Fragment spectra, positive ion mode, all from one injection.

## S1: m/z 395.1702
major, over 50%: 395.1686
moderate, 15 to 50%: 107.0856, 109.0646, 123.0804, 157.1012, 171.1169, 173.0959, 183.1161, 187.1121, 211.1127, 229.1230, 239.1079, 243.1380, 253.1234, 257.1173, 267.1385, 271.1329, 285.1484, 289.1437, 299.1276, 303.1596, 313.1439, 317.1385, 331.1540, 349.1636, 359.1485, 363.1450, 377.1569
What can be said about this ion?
Ion C20H27O8+, likely [M+H]+ of C20H26O8; structure open. RT = 6.4 min.
Peak assignments: 107.0856 = C8H11+; 109.0646 = C7H9O+; 123.0804 = C8H11O+; 157.1012 = C12H13+; 171.1169 = C13H15+; 173.0959 = C12H13O+; 183.1161 = C14H15+; 187.1121 = C13H15O+; 211.1127 = C15H15O+ (loss of C5H12O7); 229.1230 = C15H17O2+ (loss of C5H10O6); 243.1380 = C16H19O2+ (loss of C4H8O6); 253.1234 = C17H17O2+ (loss of C3H10O6); 257.1173 = C16H17O3+ (loss of C4H10O5); 267.1385 = C18H19O2+ (loss of C2H8O6); 271.1329 = C17H19O3+ (loss of C3H8O5); 285.1484 = C18H21O3+ (loss of C2H6O5); 289.1437 = C17H21O4+ (loss of C3H6O4); 299.1276 = C18H19O4+ (loss of C2H8O4); 303.1596 = C18H23O4+ (loss of C2H4O4); 313.1439 = C19H21O4+ (loss of CH6O4); 317.1385 = C18H21O5+ (loss of C2H6O3); 331.1540 = C19H23O5+ (loss of CH2O2 + H2O); 359.1485 = C20H23O6+ (loss of 2 H2O); 363.1450 = C19H23O7+ (loss of CH4O); 395.1686 = C20H27O8+ (precursor)

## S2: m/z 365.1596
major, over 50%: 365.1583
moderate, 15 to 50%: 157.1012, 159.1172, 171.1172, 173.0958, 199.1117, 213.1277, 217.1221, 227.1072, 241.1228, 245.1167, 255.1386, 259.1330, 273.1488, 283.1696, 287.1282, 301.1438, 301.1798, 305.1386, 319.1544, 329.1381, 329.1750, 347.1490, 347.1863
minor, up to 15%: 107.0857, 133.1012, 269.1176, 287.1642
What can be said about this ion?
Ion C19H25O7+, likely [M+H]+ of C19H24O7; structure open. RT = 6.4 min.
Peak assignments: 107.0857 = C8H11+; 133.1012 = C10H13+; 157.1012 = C12H13+; 159.1172 = C12H15+; 171.1172 = C13H15+ (loss of C6H10O7); 173.0958 = C12H13O+ (loss of C7H12O6); 199.1117 = C14H15O+ (loss of C5H10O6); 213.1277 = C15H17O+ (loss of C4H8O6); 217.1221 = C14H17O2+ (loss of C5H8O5); 227.1072 = C15H15O2+ (loss of C4H10O5); 241.1228 = C16H17O2+ (loss of C3H8O5); 245.1167 = C15H17O3+ (loss of C4H8O4); 255.1386 = C17H19O2+ (loss of C2H6O5); 259.1330 = C16H19O3+ (loss of C3H6O4); 269.1176 = C17H17O3+ (loss of C2H8O4); 273.1488 = C17H21O3+ (loss of C2H4O4); 287.1282 = C17H19O4+ (loss of C2H6O3); 287.1642 = C18H23O3+ (loss of CH2O4); 301.1438 = C18H21O4+ (loss of CH2O2 + H2O); 305.1386 = C17H21O5+ (loss of C2H4O2); 319.1544 = C18H23O5+ (loss of CH2O2); 329.1381 = C19H21O5+ (loss of 2 H2O); 347.1490 = C19H23O6+ (loss of H2O); 365.1583 = C19H25O7+ (precursor)

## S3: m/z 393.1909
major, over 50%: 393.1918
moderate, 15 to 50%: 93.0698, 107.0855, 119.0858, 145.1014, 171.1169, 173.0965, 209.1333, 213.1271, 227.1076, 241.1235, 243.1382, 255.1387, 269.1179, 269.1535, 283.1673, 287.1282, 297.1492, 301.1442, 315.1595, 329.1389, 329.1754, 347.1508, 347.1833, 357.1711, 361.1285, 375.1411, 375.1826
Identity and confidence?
Ion C21H29O7+, likely [M+H]+ of C21H28O7; structure open. RT = 6.5 min.
Peak assignments: 93.0698 = C7H9+; 107.0855 = C8H11+; 119.0858 = C9H11+; 171.1169 = C13H15+; 173.0965 = C12H13O+; 209.1333 = C16H17+ (loss of C5H12O7); 213.1271 = C15H17O+ (loss of C6H12O6); 227.1076 = C15H15O2+ (loss of C6H14O5); 243.1382 = C16H19O2+ (loss of C5H10O5); 255.1387 = C17H19O2+ (loss of C4H10O5); 269.1535 = C18H21O2+ (loss of C3H8O5); 287.1282 = C17H19O4+ (loss of C4H10O3); 297.1492 = C19H21O3+ (loss of C2H8O4); 301.1442 = C18H21O4+ (loss of C3H8O3); 315.1595 = C19H23O4+ (loss of C2H6O3); 329.1389 = C19H21O5+ (loss of C2H8O2); 329.1754 = C20H25O4+ (loss of CH2O2 + H2O); 393.1918 = C21H29O7+ (precursor)

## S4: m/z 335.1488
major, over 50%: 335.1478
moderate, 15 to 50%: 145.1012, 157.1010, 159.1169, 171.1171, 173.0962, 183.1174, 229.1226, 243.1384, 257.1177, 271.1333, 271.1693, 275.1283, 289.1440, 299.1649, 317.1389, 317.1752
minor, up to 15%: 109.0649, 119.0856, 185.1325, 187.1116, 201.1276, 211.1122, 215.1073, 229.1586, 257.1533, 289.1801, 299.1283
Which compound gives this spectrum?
Ion C18H23O6+, likely [M+H]+ of C18H22O6; structure open. RT = 6.4 min.
Peak assignments: 109.0649 = C7H9O+; 119.0856 = C9H11+; 157.1010 = C12H13+ (loss of C6H10O6); 159.1169 = C12H15+ (loss of C6H8O6); 171.1171 = C13H15+ (loss of C5H8O6); 173.0962 = C12H13O+ (loss of C6H10O5); 183.1174 = C14H15+ (loss of C4H8O6); 185.1325 = C14H17+ (loss of C4H6O6); 187.1116 = C13H15O+ (loss of C5H8O5); 201.1276 = C14H17O+ (loss of C4H6O5); 211.1122 = C15H15O+ (loss of C3H8O5); 215.1073 = C14H15O2+ (loss of C4H8O4); 229.1226 = C15H17O2+ (loss of C3H6O4); 229.1586 = C16H21O+ (loss of C2H2O5); 243.1384 = C16H19O2+ (loss of C2H4O4); 257.1177 = C16H17O3+ (loss of C2H6O3); 257.1533 = C17H21O2+ (loss of CH2O4); 271.1333 = C17H19O3+ (loss of CH2O2 + H2O); 275.1283 = C16H19O4+ (loss of C2H4O2); 289.1440 = C17H21O4+ (loss of CH2O2); 299.1283 = C18H19O4+ (loss of 2 H2O); 317.1389 = C18H21O5+ (loss of H2O); 335.1478 = C18H23O6+ (precursor)

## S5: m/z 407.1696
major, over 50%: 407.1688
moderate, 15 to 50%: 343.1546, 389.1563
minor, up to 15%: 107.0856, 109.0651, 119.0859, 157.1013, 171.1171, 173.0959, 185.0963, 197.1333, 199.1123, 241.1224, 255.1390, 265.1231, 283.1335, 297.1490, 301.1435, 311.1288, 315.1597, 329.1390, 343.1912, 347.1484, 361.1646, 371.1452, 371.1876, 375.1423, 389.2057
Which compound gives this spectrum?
Ion C21H27O8+, likely [M+H]+ of C21H26O8; structure open. RT = 6.4 min.
Peak assignments: 107.0856 = C8H11+; 109.0651 = C7H9O+; 119.0859 = C9H11+; 157.1013 = C12H13+; 171.1171 = C13H15+; 173.0959 = C12H13O+; 185.0963 = C13H13O+; 197.1333 = C15H17+; 199.1123 = C14H15O+; 241.1224 = C16H17O2+ (loss of C5H10O6); 255.1390 = C17H19O2+ (loss of C4H8O6); 265.1231 = C18H17O2+ (loss of C3H10O6); 283.1335 = C18H19O3+ (loss of C3H8O5); 297.1490 = C19H21O3+ (loss of C2H6O5); 301.1435 = C18H21O4+ (loss of C3H6O4); 311.1288 = C19H19O4+ (loss of C2H8O4); 315.1597 = C19H23O4+ (loss of C2H4O4); 329.1390 = C19H21O5+ (loss of C2H6O3); 343.1546 = C20H23O5+ (loss of CH2O2 + H2O); 347.1484 = C19H23O6+ (loss of C2H4O2); 361.1646 = C20H25O6+ (loss of CH2O2); 407.1688 = C21H27O8+ (precursor)

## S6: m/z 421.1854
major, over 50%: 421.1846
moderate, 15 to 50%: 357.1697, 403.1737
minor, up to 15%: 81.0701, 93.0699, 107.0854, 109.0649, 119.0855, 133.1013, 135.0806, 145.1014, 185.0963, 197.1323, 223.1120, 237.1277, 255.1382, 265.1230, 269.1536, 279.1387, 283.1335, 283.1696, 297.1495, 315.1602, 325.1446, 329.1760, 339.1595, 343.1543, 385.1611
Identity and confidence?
Ion C22H29O8+, likely [M+H]+ of C22H28O8; structure open. RT = 6.5 min.
Peak assignments: 81.0701 = C6H9+; 93.0699 = C7H9+; 107.0854 = C8H11+; 109.0649 = C7H9O+; 119.0855 = C9H11+; 133.1013 = C10H13+; 135.0806 = C9H11O+; 185.0963 = C13H13O+; 197.1323 = C15H17+; 223.1120 = C16H15O+ (loss of C6H14O7); 237.1277 = C17H17O+ (loss of C5H12O7); 255.1382 = C17H19O2+ (loss of C5H10O6); 269.1536 = C18H21O2+ (loss of C4H8O6); 279.1387 = C19H19O2+ (loss of C3H10O6); 283.1335 = C18H19O3+ (loss of C4H10O5); 283.1696 = C19H23O2+ (loss of C3H6O6); 297.1495 = C19H21O3+ (loss of C3H8O5); 315.1602 = C19H23O4+ (loss of C3H6O4); 325.1446 = C20H21O4+ (loss of C2H8O4); 339.1595 = C21H23O4+ (loss of CH6O4); 343.1543 = C20H23O5+ (loss of C2H6O3); 357.1697 = C21H25O5+ (loss of CH2O2 + H2O); 421.1846 = C22H29O8+ (precursor)

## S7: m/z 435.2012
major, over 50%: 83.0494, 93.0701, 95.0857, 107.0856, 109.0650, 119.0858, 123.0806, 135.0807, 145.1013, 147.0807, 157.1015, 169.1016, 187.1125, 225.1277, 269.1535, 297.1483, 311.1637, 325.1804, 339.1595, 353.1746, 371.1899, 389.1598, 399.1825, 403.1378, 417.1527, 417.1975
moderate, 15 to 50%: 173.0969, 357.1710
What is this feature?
Ion formula probably C23H31O8+. RT = 6.4 min.
Peak assignments: 83.0494 = C5H7O+; 93.0701 = C7H9+; 95.0857 = C7H11+; 107.0856 = C8H11+; 109.0650 = C7H9O+; 119.0858 = C9H11+; 123.0806 = C8H11O+; 135.0807 = C9H11O+; 147.0807 = C10H11O+; 157.1015 = C12H13+; 169.1016 = C13H13+; 173.0969 = C12H13O+; 187.1125 = C13H15O+; 225.1277 = C16H17O+; 269.1535 = C18H21O2+ (loss of C5H10O6); 297.1483 = C19H21O3+ (loss of C4H10O5); 311.1637 = C20H23O3+ (loss of C3H8O5); 325.1804 = C21H25O3+ (loss of C2H6O5); 339.1595 = C21H23O4+ (loss of C2H8O4); 353.1746 = C22H25O4+ (loss of CH6O4); 357.1710 = C21H25O5+ (loss of C2H6O3); 389.1598 = C21H25O7+ (loss of C2H6O)

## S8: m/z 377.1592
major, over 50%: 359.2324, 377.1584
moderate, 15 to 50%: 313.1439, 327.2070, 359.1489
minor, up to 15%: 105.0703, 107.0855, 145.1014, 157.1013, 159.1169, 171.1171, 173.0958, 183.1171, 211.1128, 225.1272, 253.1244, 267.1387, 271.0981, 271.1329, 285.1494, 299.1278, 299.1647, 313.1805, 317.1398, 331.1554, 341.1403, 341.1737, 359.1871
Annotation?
Composition C20H25O7+; not identified further. RT = 6.4 min.
Peak assignments: 105.0703 = C8H9+; 107.0855 = C8H11+; 157.1013 = C12H13+; 159.1169 = C12H15+; 171.1171 = C13H15+; 173.0958 = C12H13O+; 183.1171 = C14H15+ (loss of C6H10O7); 211.1128 = C15H15O+ (loss of C5H10O6); 225.1272 = C16H17O+ (loss of C4H8O6); 267.1387 = C18H19O2+ (loss of C2H6O5); 271.1329 = C17H19O3+ (loss of C3H6O4); 285.1494 = C18H21O3+ (loss of C2H4O4); 299.1278 = C18H19O4+ (loss of C2H6O3); 299.1647 = C19H23O3+ (loss of CH2O4); 313.1439 = C19H21O4+ (loss of CH2O2 + H2O); 359.1489 = C20H23O6+ (loss of H2O); 377.1584 = C20H25O7+ (precursor)

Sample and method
Source given for the study: environmental samples
Instrument: Q Exactive
Method: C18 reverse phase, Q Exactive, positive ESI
Extract: solid phase extraction (PPL), methanol
Material: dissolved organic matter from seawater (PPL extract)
Title: Lab ETNP 2017 and 2018
